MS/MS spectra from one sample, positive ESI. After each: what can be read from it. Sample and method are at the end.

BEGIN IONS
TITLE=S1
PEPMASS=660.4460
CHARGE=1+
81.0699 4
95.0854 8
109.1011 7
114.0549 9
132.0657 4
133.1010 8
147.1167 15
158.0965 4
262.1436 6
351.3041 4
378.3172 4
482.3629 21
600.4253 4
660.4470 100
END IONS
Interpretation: Ion C38H62NO8+, likely [M+H]+ of C38H61NO8; structure open. (p = 0.85). Elutes at 306 s.
Peak assignments: 81.0699 C6H9+; 95.0854 C7H11+; 109.1011 C8H13+; 114.0549 C5H8NO2+; 132.0657 C5H10NO3+; 133.1010 C10H13+; 147.1167 C11H15+; 158.0965 C11H12N+; 262.1436 C15H20NO3+; 351.3041 C26H39+; 378.3172 C27H40N+; 482.3629 C31H48NO3+ (C7H14O5 lost); 600.4253 C36H58NO6+ (C2H4O2 lost); 660.4470 C38H62NO8+ (precursor)

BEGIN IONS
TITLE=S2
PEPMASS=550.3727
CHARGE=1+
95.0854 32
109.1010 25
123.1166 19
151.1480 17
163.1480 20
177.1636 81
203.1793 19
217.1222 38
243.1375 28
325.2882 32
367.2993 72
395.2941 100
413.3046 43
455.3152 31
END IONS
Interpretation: Ion C31H52NO7+, likely [M+NH4]+ of C31H48O7; structure open. (p = 0.99). Elutes at 306 s.
Peak assignments: 95.0854 C7H11+; 109.1010 C8H13+; 123.1166 C9H15+; 151.1480 C11H19+; 163.1480 C12H19+; 177.1636 C13H21+; 203.1793 C15H23+; 217.1222 C14H17O2+; 243.1375 C16H19O2+; 325.2882 C24H37+; 367.2993 C26H39O+ (C5H13NO6 lost); 413.3046 C27H41O3+ (C4H11NO4 lost); 455.3152 C29H43O4+ (C2H9NO3 lost)

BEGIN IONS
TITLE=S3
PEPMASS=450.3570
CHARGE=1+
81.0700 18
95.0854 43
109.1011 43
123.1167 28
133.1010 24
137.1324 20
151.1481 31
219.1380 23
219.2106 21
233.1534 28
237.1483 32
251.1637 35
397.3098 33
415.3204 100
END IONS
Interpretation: Tentative composition C27H48NO4+. (p = 0.87). Elutes at 306 s.
Possible structures for C27H44O4 [M+NH4]+ (probability): Calcitetrol, C=C1C(=CC=C2CCCC3(C)C2CCC3C(C)CCC(O)C(C)(C)O)CC(O)CC1O, p=0.24; 1-alpha-25,26-dihydroxy-vitamin D3, C=C1C(=CC=C2CCCC3(C)C2CCC3C(C)CCCC(C)(O)CO)CC(O)CC1O, p=0.08; something else, p=0.68
Peak assignments: 81.0700 C6H9+; 95.0854 C7H11+; 109.1011 C8H13+; 123.1167 C9H15+; 133.1010 C10H13+; 137.1324 C10H17+; 151.1481 C11H19+; 219.1380 C14H19O2+; 219.2106 C16H27+; 233.1534 C15H21O2+; 237.1483 C14H21O3+; 251.1637 C15H23O3+ (C12H25NO lost); 397.3098 C27H41O2+ (2 H2O + NH3 lost); 415.3204 C27H43O3+ (H2O + NH3 lost)

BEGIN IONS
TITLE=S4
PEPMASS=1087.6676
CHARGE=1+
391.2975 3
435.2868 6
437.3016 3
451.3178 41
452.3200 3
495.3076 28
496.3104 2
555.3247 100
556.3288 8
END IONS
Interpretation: Ion formula C62H96NaO14+; adduct and structure open. Much of the strong signal is not assigned to this ion. Elutes at 307 s.

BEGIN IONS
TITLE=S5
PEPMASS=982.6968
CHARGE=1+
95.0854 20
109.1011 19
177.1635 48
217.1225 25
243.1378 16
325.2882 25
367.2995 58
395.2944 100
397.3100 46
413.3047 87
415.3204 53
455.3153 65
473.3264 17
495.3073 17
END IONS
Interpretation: Fragments with one fitting formula: 109.1011 C8H13+, 95.0854 C7H11+. Elutes at 308 s.

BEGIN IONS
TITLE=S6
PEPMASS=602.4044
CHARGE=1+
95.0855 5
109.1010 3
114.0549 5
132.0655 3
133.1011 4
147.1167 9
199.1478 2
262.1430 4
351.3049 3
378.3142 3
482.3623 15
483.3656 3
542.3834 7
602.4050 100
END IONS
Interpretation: Ion C35H56NO7+, likely [M+H]+ of C35H55NO7; structure open. (p = 0.89). Elutes at 310 s.
Peak assignments: 95.0855 C7H11+; 109.1010 C8H13+; 114.0549 C5H8NO2+; 132.0655 C5H10NO3+; 133.1011 C10H13+; 147.1167 C11H15+; 199.1478 C15H19+; 262.1430 C15H20NO3+; 351.3049 C26H39+; 378.3142 C27H40N+; 482.3623 C31H48NO3+ (C4H8O4 lost); 542.3834 C33H52NO5+ (C2H4O2 lost); 602.4050 C35H56NO7+ (precursor)

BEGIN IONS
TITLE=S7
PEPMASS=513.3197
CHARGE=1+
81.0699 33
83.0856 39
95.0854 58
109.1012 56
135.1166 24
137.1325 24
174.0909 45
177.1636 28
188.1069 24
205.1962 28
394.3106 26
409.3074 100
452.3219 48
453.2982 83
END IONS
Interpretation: Ion C29H46NaO6+, likely [M+Na]+ of C29H46O6; structure open. This scan alone may not settle the call. (p = 0.81). Elutes at 311 s.
Peak assignments: 81.0699 C6H9+; 83.0856 C6H11+; 95.0854 C7H11+; 109.1012 C8H13+; 135.1166 C10H15+; 137.1325 C10H17+; 177.1636 C13H21+; 409.3074 C26H42NaO2+ (C3H4O4 lost); 453.2982 C27H42NaO4+ (C2H4O2 lost)

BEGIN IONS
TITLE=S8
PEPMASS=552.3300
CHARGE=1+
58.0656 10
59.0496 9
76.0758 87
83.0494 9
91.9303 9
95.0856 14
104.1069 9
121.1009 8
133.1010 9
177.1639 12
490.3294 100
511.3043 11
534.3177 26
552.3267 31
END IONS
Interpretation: Ion C31H47NNaO6+, likely [M+Na]+ of C31H47NO6; structure open. Another ion of the same compound would help confirm this. (p = 0.84). Elutes at 312 s.
Peak assignments: 58.0656 C3H8N+; 59.0496 C3H7O+; 76.0758 C3H10NO+; 83.0494 C5H7O+; 95.0856 C7H11+; 104.1069 C5H14NO+; 121.1009 C9H13+; 133.1010 C10H13+; 177.1639 C13H21+; 490.3294 C30H45NNaO3+ (CH2O3 lost); 534.3177 C31H45NNaO5+ (H2O lost); 552.3267 C31H47NNaO6+ (precursor)

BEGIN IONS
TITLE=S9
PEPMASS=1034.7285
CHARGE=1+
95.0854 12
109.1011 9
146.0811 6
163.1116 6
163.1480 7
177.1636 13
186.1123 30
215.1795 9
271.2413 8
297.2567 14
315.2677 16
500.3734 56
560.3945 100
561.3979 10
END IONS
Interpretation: Fragments with one fitting formula: 163.1480 C12H19+, 146.0811 C6H12NO3+, 109.1011 C8H13+, 95.0854 C7H11+. Elutes at 312 s.

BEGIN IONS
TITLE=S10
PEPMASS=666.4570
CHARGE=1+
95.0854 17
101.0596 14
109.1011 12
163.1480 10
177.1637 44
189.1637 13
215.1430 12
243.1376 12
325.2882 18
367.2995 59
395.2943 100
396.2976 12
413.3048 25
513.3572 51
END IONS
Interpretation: Ion C37H64NO9+, likely [M+NH4]+ of C37H60O9; structure open. (p = 0.97). Elutes at 315 s.
Peak assignments: 95.0854 C7H11+; 101.0596 C5H9O2+; 109.1011 C8H13+; 163.1480 C12H19+; 177.1637 C13H21+; 189.1637 C14H21+; 215.1430 C15H19O+; 243.1376 C16H19O2+; 325.2882 C24H37+; 367.2995 C26H39O+; 413.3048 C27H41O3+

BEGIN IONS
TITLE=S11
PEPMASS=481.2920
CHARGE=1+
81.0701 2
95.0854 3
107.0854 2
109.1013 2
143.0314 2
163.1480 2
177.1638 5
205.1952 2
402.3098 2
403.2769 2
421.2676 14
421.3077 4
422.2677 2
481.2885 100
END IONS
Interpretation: Fragments with one fitting formula: 163.1480 C12H19+, 109.1013 C8H13+, 107.0854 C8H11+, 95.0854 C7H11+, 81.0701 C6H9+. Elutes at 316 s.

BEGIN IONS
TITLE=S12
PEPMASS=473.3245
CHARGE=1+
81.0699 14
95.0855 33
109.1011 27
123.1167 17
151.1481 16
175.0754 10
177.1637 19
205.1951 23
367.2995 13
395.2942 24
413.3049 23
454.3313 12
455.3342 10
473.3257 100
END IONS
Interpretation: Tentative composition C29H45O5+. (p = 0.79). Elutes at 317 s.
Peak assignments: 81.0699 C6H9+; 95.0855 C7H11+; 109.1011 C8H13+; 123.1167 C9H15+; 151.1481 C11H19+; 175.0754 C11H11O2+; 177.1637 C13H21+; 205.1951 C15H25+; 367.2995 C26H39O+ (C3H6O4 lost); 395.2942 C27H39O2+ (C2H6O3 lost); 413.3049 C27H41O3+ (C2H4O2 lost); 473.3257 C29H45O5+ (precursor)

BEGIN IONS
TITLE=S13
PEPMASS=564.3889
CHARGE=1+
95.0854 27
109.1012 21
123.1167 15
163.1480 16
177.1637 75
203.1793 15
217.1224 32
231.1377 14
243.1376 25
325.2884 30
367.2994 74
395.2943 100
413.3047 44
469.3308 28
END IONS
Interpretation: Ion C32H54NO7+, likely [M+NH4]+ of C32H50O7; structure open. (p = 1.00). Elutes at 318 s.
Peak assignments: 95.0854 C7H11+; 109.1012 C8H13+; 123.1167 C9H15+; 163.1480 C12H19+; 177.1637 C13H21+; 203.1793 C15H23+; 217.1224 C14H17O2+; 231.1377 C15H19O2+; 243.1376 C16H19O2+; 325.2884 C24H37+; 367.2994 C26H39O+ (C6H15NO6 lost); 413.3047 C27H41O3+ (C5H13NO4 lost); 469.3308 C30H45O4+ (C2H9NO3 lost)

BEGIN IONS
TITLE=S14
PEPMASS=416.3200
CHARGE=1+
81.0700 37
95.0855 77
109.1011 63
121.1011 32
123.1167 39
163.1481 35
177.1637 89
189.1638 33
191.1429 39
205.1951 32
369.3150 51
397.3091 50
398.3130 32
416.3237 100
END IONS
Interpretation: Fragments with one fitting formula: 163.1481 C12H19+, 123.1167 C9H15+, 121.1011 C9H13+, 109.1011 C8H13+, 95.0855 C7H11+, 81.0700 C6H9+. Candidate ion formulas, none certain: C23H46NO3S+ (score 0.12, explains 75%). Elutes at 320 s.

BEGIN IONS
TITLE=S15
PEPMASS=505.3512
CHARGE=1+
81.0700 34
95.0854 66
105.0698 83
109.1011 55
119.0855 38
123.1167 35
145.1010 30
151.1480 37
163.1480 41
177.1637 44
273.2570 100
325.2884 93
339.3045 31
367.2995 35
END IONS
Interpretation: Ion C30H49O6+, likely [M+H]+ of C30H48O6; structure open. (p = 0.83). Elutes at 321 s.
Peak assignments: 81.0700 C6H9+; 95.0854 C7H11+; 105.0698 C8H9+; 109.1011 C8H13+; 119.0855 C9H11+; 123.1167 C9H15+; 145.1010 C11H13+; 151.1480 C11H19+; 163.1480 C12H19+; 177.1637 C13H21+; 273.2570 C20H33+; 325.2884 C24H37+ (C6H12O6 lost); 339.3045 C25H39+ (C5H10O6 lost); 367.2995 C26H39O+ (C4H10O5 lost)

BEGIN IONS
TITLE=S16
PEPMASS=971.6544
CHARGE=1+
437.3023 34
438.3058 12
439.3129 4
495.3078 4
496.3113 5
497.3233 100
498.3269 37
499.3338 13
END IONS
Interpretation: Tentative composition C58H92NaO10+. Another ion of the same compound would help confirm this. (p = 0.69). Elutes at 321 s.
Peak assignments: 437.3023 C27H42NaO3+; 497.3233 C29H46NaO5+

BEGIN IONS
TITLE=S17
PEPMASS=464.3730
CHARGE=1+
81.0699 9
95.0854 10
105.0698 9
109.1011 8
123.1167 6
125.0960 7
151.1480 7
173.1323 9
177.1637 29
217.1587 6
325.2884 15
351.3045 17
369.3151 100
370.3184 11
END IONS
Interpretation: Tentatively CCC1(C)CCCC2(C)C1CCC1(C)C3CC(O)C(C(C)=O)CC3(C)C(OC(C)=O)CC21 or a related isomer (C28H46O4, [M+NH4]+). (p = 0.51). Elutes at 321 s.
Possible structures for C28H46O4 [M+NH4]+ (probability): CCC1(C)CCCC2(C)C1CCC1(C)C3CC(O)C(C(C)=O)CC3(C)C(OC(C)=O)CC21, p=0.26; something else, p=0.74
Peak assignments: 81.0699 C6H9+; 95.0854 C7H11+; 105.0698 C8H9+; 109.1011 C8H13+; 123.1167 C9H15+; 125.0960 C8H13O+; 151.1480 C11H19+; 173.1323 C13H17+; 177.1637 C13H21+; 217.1587 C15H21O+; 351.3045 C26H39+ (C2H11NO4 lost); 369.3151 C26H41O+ (C2H9NO3 lost)

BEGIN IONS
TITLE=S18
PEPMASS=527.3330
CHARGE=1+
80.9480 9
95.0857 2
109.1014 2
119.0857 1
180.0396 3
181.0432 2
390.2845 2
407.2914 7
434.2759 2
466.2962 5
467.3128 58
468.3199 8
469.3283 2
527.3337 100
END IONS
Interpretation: Tentatively CCOC(=O)CCC(C)C1CCC2C3CC(OC(C)=O)C4CC(OC(C)=O)CCC4(C)C3CCC12C or a related isomer (C30H48O6, [M+Na]+). (p = 0.54). Elutes at 321 s.
Possible structures for C30H48O6 [M+Na]+ (probability): CC(=O)OCCCC(C)C1CCC2C3CC(OC(C)=O)C4CC(OC(C)=O)CCC4(C)C3CCC12C, p=0.15; CCOC(=O)CCC(C)C1CCC2C3CC(OC(C)=O)C4CC(OC(C)=O)CCC4(C)C3CCC12C, p=0.12; CCOC(=O)CCC(C)C1CCC2C3C(OC(C)=O)CC4CC(OC(C)=O)CCC4(C)C3CCC12C, p=0.04; something else, p=0.69
Peak assignments: 407.2914 C26H40NaO2+ (C4H8O4 lost); 467.3128 C28H44NaO4+ (C2H4O2 lost); 468.3199 C28H45NaO4+•; 527.3337 C30H48NaO6+ (precursor)

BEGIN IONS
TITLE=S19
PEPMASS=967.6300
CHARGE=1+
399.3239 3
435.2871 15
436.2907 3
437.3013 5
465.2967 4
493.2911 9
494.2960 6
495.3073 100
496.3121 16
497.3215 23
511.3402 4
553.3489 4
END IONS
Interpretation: Ion C58H88NaO10+, likely [2M+Na]+ of C29H44O5; structure open. Another ion of the same compound would help confirm this. (p = 0.80). Elutes at 322 s.
Peak assignments: 437.3013 C27H42NaO3+; 495.3073 C29H44NaO5+

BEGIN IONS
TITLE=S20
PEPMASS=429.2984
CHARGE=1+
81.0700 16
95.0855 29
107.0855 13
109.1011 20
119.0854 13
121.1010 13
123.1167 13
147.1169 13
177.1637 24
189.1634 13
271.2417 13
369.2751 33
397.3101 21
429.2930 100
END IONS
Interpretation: Fragments with one fitting formula: 147.1169 C11H15+, 123.1167 C9H15+, 121.1010 C9H13+, 119.0854 C9H11+, 109.1011 C8H13+, 107.0855 C8H11+, 95.0855 C7H11+, 81.0700 C6H9+. Candidate ion formulas, none certain: C25H42NaO4+ (score 0.18, explains 94%). Elutes at 323 s.

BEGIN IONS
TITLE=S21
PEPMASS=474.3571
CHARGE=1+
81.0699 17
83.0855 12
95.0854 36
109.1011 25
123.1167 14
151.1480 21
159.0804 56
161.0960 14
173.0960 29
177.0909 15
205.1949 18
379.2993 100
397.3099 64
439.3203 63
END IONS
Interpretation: Tentatively CCC1(C)CCCC2(C)C1CCC1(C)C2CC(OC(C)=O)C23CC(O)C2C(C(C)=O)=CCC13 or a related isomer (C29H44O4, [M+NH4]+). (p = 0.50). Elutes at 323 s.
Possible structures for C29H44O4 [M+NH4]+ (probability): CCC1(C)CCCC2(C)C1CCC1(C)C2CC(OC(C)=O)C23CC(O)C2C(C(C)=O)=CCC13, p=0.35; something else, p=0.65
Peak assignments: 81.0699 C6H9+; 83.0855 C6H11+; 95.0854 C7H11+; 109.1011 C8H13+; 123.1167 C9H15+; 151.1480 C11H19+; 159.0804 C11H11O+; 161.0960 C11H13O+; 173.0960 C12H13O+; 177.0909 C11H13O2+; 205.1949 C15H25+; 379.2993 C27H39O+ (C2H9NO3 lost); 397.3099 C27H41O2+ (C2H7NO2 lost); 439.3203 C29H43O3+ (H2O + NH3 lost)

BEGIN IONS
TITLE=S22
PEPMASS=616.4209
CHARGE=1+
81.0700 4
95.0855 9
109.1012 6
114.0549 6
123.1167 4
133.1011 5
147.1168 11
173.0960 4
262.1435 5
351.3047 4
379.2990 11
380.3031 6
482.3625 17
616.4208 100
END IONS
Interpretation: Candidate ion formulas, none certain: C36H58NO7+ (score 0.78, explains 91%). Assuming C36H58NO7+: fragment formulas: 482.3625 C31H48NO3+, 379.2990 C27H39O+, 351.3047 C26H39+, 262.1435 C15H20NO3+, 173.0960 C12H13O+, 147.1168 C11H15+, 133.1011 C10H13+, 123.1167 C9H15+, 109.1012 C8H13+, 95.0855 C7H11+, 81.0700 C6H9+. Elutes at 324 s.

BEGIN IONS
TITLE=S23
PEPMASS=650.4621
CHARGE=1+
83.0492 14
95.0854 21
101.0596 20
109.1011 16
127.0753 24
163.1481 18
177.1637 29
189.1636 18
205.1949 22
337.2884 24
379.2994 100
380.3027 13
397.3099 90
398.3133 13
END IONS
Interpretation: Ion C37H64NO8+, likely [M+NH4]+ of C37H60O8; structure open. (p = 0.99). Elutes at 324 s.
Peak assignments: 83.0492 C5H7O+; 95.0854 C7H11+; 101.0596 C5H9O2+; 109.1011 C8H13+; 127.0753 C7H11O2+; 163.1481 C12H19+; 177.1637 C13H21+; 189.1636 C14H21+; 205.1949 C15H25+; 337.2884 C25H37+; 397.3099 C27H41O2+

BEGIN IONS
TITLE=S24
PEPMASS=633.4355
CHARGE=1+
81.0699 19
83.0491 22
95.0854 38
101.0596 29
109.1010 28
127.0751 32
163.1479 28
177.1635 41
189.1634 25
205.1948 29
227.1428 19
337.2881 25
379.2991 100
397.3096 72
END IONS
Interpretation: Ion C37H61O8+, likely [M+H]+ of C37H60O8; structure open. (p = 0.84). Elutes at 324 s.
Peak assignments: 81.0699 C6H9+; 83.0491 C5H7O+; 95.0854 C7H11+; 101.0596 C5H9O2+; 109.1010 C8H13+; 127.0751 C7H11O2+; 163.1479 C12H19+; 177.1635 C13H21+; 189.1634 C14H21+; 205.1948 C15H25+; 227.1428 C16H19O+; 337.2881 C25H37+; 379.2991 C27H39O+; 397.3096 C27H41O2+

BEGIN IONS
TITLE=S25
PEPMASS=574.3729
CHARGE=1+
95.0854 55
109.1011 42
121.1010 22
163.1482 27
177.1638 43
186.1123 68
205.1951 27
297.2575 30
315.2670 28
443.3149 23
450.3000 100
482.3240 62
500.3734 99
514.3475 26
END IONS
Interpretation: Ion C33H52NO7+, likely [M+H]+ of C33H51NO7; structure open. (p = 0.82). Elutes at 324 s.
Peak assignments: 95.0854 C7H11+; 109.1011 C8H13+; 121.1010 C9H13+; 163.1482 C12H19+; 177.1638 C13H21+; 186.1123 C9H16NO3+; 205.1951 C15H25+; 297.2575 C22H33+; 315.2670 C22H35O+; 443.3149 C28H43O4+ (C5H9NO3 lost); 500.3734 C31H50NO4+ (C2H2O3 lost)

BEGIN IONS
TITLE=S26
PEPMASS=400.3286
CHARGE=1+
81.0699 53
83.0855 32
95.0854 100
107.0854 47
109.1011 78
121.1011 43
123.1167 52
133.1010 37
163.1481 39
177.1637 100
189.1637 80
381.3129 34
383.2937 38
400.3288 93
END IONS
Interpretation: Fragments with one fitting formula: 163.1481 C12H19+, 133.1010 C10H13+, 123.1167 C9H15+, 121.1011 C9H13+, 109.1011 C8H13+, 107.0854 C8H11+, 95.0854 C7H11+, 83.0855 C6H11+, 81.0699 C6H9+. Elutes at 324 s.

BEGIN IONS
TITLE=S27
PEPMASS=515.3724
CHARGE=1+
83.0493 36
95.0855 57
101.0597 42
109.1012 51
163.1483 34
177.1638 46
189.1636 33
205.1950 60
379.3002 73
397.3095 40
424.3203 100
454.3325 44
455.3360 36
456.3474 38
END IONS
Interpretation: Tentative composition C32H51O5+. (p = 0.83). Elutes at 326 s.
Peak assignments: 83.0493 C5H7O+; 95.0855 C7H11+; 101.0597 C5H9O2+; 109.1012 C8H13+; 163.1483 C12H19+; 177.1638 C13H21+; 189.1636 C14H21+; 205.1950 C15H25+; 379.3002 C27H39O+ (C5H12O4 lost); 397.3095 C27H41O2+ (C5H10O3 lost); 424.3203 C25H44O5+•

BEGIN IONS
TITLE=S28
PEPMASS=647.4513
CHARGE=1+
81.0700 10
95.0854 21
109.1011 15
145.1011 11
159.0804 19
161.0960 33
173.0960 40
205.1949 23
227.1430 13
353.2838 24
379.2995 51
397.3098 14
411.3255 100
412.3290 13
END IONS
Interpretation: Candidate ion formulas, none certain: C38H63O8+ (score 0.82, explains 96%). Top candidate: [M+H]+ of C38H62O8. Assuming C38H63O8+: main product ions: 411.3255 C28H43O2+, 397.3098 C27H41O2+, 379.2995 C27H39O+, 353.2838 C25H37O+, 227.1430 C16H19O+, 205.1949 C15H25+, 173.0960 C12H13O+, 161.0960 C11H13O+, 159.0804 C11H11O+, 145.1011 C11H13+, 109.1011 C8H13+, 95.0854 C7H11+, 81.0700 C6H9+. Elutes at 328 s.

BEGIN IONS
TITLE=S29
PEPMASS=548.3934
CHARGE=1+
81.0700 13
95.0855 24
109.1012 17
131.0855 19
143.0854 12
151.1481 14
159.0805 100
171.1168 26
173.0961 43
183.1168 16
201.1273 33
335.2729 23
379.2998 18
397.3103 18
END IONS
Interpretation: Ion C32H54NO6+, likely [M+NH4]+ of C32H50O6; structure open. (p = 0.82). Elutes at 328 s.
Peak assignments: 81.0700 C6H9+; 95.0855 C7H11+; 109.1012 C8H13+; 131.0855 C10H11+; 143.0854 C11H11+; 151.1481 C11H19+; 159.0805 C11H11O+; 171.1168 C13H15+; 173.0961 C12H13O+; 183.1168 C14H15+; 201.1273 C14H17O+; 397.3103 C27H41O2+ (C5H13NO4 lost)

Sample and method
Source given for the study: environmental samples
Acquired on: Q Exactive
Preparation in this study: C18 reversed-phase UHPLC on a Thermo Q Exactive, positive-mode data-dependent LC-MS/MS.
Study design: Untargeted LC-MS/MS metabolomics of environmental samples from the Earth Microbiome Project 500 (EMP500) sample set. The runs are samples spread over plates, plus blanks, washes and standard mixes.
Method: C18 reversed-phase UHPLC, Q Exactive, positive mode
Data set: EMP 500 Metabolomics
